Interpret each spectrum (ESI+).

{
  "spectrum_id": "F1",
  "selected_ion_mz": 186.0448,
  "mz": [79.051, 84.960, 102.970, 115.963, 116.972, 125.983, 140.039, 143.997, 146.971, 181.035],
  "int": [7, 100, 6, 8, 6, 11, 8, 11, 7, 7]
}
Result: Tentative composition C5H14ClNO2P+. (p = 0.54). Observed at 121 s.
Peak formulas, by exact mass: 143.997 = C2H8ClNO2P+ (C3H6 lost)
Candidates for C5H13ClNO2P [M+H]+, with the chance of each: CN=P(C)(Cl)OCCOC: 13%; none of these: 87%

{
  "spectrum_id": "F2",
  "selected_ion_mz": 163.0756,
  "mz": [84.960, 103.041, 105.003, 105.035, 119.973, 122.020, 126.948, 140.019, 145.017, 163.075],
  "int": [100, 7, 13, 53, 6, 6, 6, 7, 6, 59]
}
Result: C10H11O2+; most likely C10H10O2 as [M+H]+. No structure assigned. Much of the strong signal is not assigned to this ion. Observed at 116 s.

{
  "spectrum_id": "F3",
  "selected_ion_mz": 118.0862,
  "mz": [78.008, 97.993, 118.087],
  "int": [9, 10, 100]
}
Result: Tentative composition C5H12NO2+. A better scan would help confirm this. Observed at 112 s.

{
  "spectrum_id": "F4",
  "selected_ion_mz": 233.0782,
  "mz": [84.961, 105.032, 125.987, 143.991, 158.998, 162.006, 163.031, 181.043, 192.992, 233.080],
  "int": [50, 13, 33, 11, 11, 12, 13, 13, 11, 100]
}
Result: Composition C11H14NaO4+; not identified further. Another ion of the same compound would help confirm this. Much of the strong signal is not assigned to this ion. Observed at 133 s.

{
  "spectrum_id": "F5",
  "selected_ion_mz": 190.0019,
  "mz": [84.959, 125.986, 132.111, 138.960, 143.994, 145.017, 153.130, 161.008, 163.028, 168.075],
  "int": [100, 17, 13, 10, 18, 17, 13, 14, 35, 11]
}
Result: Reads as inorganic or metal-containing ion. A better scan would help confirm this. (p = 0.75). Observed at 125 s.

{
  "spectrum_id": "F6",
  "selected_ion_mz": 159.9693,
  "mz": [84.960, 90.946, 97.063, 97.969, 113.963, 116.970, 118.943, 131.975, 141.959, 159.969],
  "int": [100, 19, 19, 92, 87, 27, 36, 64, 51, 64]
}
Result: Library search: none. No formula scored well. Losses from the precursor: H2O to 141.959, CO to 131.975, CH2O2 to 113.963. Observed at 110 s.

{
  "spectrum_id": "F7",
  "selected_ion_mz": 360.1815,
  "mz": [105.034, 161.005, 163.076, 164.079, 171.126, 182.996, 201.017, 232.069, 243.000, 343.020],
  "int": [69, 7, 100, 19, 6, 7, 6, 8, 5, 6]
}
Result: Composition C20H26NO5+; not identified further. A better scan would help confirm this. (p = 0.93). Observed at 110 s.
Peak formulas, by exact mass: 163.076 = C10H11O2+ (C10H15NO3 lost); 105.034 = C7H5O+

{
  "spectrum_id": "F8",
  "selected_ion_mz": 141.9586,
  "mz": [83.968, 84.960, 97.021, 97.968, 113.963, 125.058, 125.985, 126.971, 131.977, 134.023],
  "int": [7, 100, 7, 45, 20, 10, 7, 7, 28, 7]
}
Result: Reads as inorganic or metal-containing ion. (p = 0.80). Observed at 138 s.

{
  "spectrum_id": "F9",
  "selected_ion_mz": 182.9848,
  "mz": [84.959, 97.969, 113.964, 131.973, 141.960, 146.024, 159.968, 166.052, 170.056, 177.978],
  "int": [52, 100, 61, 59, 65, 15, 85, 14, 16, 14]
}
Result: Reads as inorganic or metal-containing ion. A better scan would help confirm this. (p = 0.76). Observed at 120 s.

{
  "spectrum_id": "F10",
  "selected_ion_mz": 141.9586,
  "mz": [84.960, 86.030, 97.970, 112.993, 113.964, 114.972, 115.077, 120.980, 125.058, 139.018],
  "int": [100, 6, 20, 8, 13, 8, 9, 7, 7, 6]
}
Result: Reads as inorganic or metal-containing ion. (p = 0.80). Observed at 105 s.

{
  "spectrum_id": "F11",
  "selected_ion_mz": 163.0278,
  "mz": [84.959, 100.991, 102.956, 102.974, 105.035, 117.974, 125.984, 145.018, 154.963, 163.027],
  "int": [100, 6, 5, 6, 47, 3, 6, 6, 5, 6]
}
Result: Reads as inorganic or metal-containing ion. (p = 0.80). Observed at 115 s.

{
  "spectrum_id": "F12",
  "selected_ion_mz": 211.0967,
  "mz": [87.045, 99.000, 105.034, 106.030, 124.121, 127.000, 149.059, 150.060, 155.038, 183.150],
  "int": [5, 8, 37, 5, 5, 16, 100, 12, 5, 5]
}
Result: [M+H]+ of C11H14O4, probably 2-(2-Hydroxyethoxy)ethyl benzoate, O=C(OCCOCCO)c1ccccc1. Class: Benzene and substituted derivatives. A better scan would help confirm this. (p = 0.71). Observed at 136 s.
Peak formulas, by exact mass: 149.059 = C9H9O2+ (C2H6O2 lost); 105.034 = C7H5O+ benzoyl; 87.045 = C4H7O2+ (C7H8O2 lost)
Candidates for C11H14O4 [M+H]+, with the chance of each: 2-(2-Hydroxyethoxy)ethyl benzoate, O=C(OCCOCCO)c1ccccc1: 71%; none of these: 29%

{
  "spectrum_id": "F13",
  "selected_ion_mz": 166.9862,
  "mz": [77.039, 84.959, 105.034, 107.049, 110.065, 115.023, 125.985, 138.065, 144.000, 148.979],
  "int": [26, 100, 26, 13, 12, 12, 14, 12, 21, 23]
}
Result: Reads as inorganic or metal-containing ion. A better scan would help confirm this. (p = 0.66). Observed at 114 s.

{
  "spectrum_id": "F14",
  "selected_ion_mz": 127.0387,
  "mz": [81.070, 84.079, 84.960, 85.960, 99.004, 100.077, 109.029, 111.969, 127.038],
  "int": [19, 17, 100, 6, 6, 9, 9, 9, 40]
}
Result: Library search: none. No formula scored well. Observed at 137 s.

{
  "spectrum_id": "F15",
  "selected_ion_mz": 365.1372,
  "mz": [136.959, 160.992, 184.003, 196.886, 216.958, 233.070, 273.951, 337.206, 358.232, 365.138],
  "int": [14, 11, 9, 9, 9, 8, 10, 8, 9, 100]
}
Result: Composition C20H22NaO5+; not identified further. Another ion of the same compound would help confirm this. Observed at 138 s.

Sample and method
Acquired on: maXis
Run type: blank
Data set: CMI - UVA Fecal Metabolomics 10.11.2018
Tags: CMI, GNPS, Fecal, Metabolomics
